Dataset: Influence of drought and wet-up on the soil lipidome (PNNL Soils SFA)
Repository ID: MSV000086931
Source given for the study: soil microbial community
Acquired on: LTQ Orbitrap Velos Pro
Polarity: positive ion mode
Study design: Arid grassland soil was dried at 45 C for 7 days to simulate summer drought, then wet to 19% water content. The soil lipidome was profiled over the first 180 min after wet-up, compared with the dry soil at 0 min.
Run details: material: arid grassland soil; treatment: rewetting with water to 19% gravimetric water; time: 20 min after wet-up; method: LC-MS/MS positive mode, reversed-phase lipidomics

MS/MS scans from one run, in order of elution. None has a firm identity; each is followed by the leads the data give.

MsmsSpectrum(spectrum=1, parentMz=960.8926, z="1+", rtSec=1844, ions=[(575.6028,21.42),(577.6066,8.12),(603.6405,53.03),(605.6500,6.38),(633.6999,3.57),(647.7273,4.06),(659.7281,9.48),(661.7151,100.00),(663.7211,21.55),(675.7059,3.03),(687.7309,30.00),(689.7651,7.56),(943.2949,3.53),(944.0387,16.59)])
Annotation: Tentative composition C61H118NO6+.

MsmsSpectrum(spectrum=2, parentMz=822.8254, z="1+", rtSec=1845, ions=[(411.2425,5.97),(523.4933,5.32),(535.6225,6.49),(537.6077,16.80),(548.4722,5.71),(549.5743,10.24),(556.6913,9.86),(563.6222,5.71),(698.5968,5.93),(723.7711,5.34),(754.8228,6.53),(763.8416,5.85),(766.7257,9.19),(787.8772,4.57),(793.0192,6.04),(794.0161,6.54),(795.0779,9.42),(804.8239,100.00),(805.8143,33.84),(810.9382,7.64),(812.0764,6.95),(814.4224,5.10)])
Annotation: Tentative composition C53H108NO4+.

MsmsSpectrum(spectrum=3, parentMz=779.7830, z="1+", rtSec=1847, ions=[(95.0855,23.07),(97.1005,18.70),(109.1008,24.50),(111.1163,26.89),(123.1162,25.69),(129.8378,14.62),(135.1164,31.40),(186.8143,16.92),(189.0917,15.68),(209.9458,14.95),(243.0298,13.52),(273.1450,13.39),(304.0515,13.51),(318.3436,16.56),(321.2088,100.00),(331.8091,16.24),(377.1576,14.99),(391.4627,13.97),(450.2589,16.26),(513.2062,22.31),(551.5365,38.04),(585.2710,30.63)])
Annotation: Tentative composition C51H103O4+. This scan alone may not settle the call.

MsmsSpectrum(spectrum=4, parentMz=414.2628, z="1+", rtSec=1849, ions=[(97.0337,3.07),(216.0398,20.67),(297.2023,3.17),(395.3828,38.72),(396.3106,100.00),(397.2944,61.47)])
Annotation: The ion is C25H36NO4+. This scan alone may not settle the call. Some main peaks are unassigned, so the spectrum may be mixed.

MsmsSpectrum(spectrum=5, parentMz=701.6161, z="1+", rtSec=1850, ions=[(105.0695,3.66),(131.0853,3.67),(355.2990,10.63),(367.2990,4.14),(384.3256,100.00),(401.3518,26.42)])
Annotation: [M+H]+ of C44H80N2O4; a weak lead is CCCCCCC(O)CCCCCCCCCCC(=O)NCc1cccc(CNC(=O)CCCCCCCCCCC(O)CCCCCC)c1 or something close to it. Estimated probability 0.53.
Peak formulas, by exact mass: m/z 401.3518 C26H45N2O+; m/z 384.3256 C26H42NO+; m/z 367.2990 C26H39O+; m/z 355.2990 C25H39O+
Ranked candidates for C44H80N2O4 [M+H]+: CCCCCCC(O)CCCCCCCCCCC(=O)NCc1cccc(CNC(=O)CCCCCCCCCCC(O)CCCCCC)c1 53%; something else 47%

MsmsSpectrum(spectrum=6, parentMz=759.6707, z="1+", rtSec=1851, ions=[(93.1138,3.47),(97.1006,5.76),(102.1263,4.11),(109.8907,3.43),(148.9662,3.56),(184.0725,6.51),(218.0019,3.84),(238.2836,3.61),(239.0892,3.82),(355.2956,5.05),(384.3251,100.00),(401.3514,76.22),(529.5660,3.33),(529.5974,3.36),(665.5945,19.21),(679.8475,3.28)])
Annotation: Low-mass fragments fit 97.1006 C7H13+. Ranked ion formulas (unconfirmed): C44H92N2O5P+ (65% of fragment height). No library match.

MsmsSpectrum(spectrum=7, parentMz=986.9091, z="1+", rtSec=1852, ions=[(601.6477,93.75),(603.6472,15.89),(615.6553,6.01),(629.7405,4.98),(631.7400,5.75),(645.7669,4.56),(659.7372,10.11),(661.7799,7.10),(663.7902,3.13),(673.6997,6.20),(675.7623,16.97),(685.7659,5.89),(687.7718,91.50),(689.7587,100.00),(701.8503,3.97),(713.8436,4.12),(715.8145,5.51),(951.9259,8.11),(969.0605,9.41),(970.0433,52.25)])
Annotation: Tentative composition C63H120NO6+.

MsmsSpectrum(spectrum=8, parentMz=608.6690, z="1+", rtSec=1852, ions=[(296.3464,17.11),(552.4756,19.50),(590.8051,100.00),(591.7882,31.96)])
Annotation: Likely inorganic or metal-containing ion. This scan alone may not settle the call. Estimated probability 0.78.

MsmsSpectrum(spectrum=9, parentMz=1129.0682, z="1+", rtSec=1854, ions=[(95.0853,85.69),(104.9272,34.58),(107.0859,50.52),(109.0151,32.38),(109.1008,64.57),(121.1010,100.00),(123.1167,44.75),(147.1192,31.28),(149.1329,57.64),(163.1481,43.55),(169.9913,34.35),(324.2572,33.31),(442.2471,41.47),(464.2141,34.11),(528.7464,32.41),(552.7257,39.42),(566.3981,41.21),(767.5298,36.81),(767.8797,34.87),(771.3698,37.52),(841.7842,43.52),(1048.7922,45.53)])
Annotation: Tentative composition C73H140NO6+. The selected precursor is its M+2 isotope peak.

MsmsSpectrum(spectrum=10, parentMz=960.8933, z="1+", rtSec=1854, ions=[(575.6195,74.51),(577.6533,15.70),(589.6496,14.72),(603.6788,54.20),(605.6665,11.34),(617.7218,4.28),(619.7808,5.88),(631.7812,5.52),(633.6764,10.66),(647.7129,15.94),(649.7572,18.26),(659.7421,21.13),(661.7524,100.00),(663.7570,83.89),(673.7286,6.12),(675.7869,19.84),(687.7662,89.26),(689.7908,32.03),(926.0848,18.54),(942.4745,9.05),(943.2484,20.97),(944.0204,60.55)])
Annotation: Tentative composition C61H118NO6+.

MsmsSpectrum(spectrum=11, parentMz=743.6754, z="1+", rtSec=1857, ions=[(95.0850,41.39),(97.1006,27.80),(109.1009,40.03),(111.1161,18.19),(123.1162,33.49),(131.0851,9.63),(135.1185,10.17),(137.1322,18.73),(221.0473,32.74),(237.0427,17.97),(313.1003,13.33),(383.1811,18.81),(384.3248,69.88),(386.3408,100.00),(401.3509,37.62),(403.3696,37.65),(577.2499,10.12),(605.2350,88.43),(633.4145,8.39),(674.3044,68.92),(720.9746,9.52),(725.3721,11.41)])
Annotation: Tentative composition C49H88N2NaO+. This scan alone may not settle the call. Estimated probability 0.74.
Peak formulas, by exact mass: m/z 386.3408 C26H44NO+; m/z 384.3248 C26H42NO+; m/z 137.1322 C10H17+; m/z 131.0851 C10H11+; m/z 123.1162 C9H15+; m/z 111.1161 C8H15+; m/z 109.1009 C8H13+; m/z 97.1006 C7H13+; m/z 95.0850 C7H11+

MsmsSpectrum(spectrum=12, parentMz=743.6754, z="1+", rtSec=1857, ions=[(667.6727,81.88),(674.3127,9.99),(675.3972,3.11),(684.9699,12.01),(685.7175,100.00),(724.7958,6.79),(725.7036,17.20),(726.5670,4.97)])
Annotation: Tentative composition C49H88N2NaO+. This scan alone may not settle the call.

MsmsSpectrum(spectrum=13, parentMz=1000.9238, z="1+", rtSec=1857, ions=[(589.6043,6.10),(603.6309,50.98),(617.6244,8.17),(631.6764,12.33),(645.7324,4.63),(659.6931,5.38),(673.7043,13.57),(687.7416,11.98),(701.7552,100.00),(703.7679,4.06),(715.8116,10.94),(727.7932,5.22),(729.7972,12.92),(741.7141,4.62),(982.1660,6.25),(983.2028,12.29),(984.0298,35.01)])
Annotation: Tentative composition C64H122NO6+.

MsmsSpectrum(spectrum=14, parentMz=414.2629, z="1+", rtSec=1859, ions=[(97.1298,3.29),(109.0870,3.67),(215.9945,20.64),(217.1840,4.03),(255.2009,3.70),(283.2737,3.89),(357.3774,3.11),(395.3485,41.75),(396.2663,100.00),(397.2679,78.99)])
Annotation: The ion is C25H36NO4+. This scan alone may not settle the call. Some main peaks are unassigned, so the spectrum may be mixed.

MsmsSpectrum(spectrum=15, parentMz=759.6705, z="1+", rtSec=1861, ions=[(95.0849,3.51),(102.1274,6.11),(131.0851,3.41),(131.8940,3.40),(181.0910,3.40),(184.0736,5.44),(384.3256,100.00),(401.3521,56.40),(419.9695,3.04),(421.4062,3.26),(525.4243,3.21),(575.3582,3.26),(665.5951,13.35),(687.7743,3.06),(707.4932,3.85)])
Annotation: Low-mass fragments fit 102.1274 C6H16N+. Ranked ion formulas (unconfirmed): C46H87N4O4+ (60% of fragment height). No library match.
